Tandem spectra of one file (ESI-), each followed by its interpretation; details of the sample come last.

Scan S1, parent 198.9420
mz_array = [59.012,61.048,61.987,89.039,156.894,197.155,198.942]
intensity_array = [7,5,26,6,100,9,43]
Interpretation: Likely inorganic or metal-containing ion. A better scan would help confirm this. The spectrum may be mixed. Retention time: 914 s. Energy setting: 24.

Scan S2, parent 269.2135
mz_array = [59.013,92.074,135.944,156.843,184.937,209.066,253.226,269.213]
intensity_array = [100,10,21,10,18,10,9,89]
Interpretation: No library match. Formula candidates: C16H29O3- (score 0.25, explains 32%). The spectrum may be mixed. Retention time: 914 s. Energy setting: 24.

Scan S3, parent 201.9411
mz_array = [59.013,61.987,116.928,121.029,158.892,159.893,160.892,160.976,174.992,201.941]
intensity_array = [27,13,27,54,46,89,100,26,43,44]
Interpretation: Likely inorganic or metal-containing ion. Retention time: 914 s. Energy setting: 24.

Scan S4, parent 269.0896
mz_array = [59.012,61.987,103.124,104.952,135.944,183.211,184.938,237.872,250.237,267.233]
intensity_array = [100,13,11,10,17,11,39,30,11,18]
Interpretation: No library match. Formula: undetermined. The spectrum may be mixed. Retention time: 915 s. Energy setting: 24.

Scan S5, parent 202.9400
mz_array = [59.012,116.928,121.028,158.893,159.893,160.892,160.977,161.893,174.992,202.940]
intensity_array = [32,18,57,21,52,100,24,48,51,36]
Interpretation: Likely inorganic or metal-containing ion. The spectrum may be mixed. Retention time: 913 s. Energy setting: 24.

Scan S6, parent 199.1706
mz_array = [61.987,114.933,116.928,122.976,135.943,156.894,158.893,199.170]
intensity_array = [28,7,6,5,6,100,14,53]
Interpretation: Likely inorganic or metal-containing ion. The spectrum may be mixed. Retention time: 914 s. Energy setting: 24.

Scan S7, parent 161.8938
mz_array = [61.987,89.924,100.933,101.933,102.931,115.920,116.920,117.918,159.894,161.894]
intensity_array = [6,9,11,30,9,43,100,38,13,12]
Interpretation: Likely inorganic or metal-containing ion. Retention time: 915 s. Energy setting: 24.

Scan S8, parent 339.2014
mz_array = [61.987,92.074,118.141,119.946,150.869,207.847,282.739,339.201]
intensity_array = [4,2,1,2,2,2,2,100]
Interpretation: Best ion formula, uncertain: C19H31O3S-. A better scan would help confirm this. Retention time: 913 s. Energy setting: 24.

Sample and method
Organism or sample type: Homo sapiens
Acquired on: Thermo Q Exactive Orbitrap
Study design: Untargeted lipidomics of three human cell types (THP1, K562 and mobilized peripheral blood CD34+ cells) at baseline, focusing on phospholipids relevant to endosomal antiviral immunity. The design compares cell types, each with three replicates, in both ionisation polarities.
Sample metadata: material: cultured cells; genotype: IFITM3 overexpression; strain: K562; group: K562 Oe-IFITM3; chromatography: Reversed phase; ACQUITY UPLC HSS T3 (150 x 2.1mm,1.8um)
Dataset: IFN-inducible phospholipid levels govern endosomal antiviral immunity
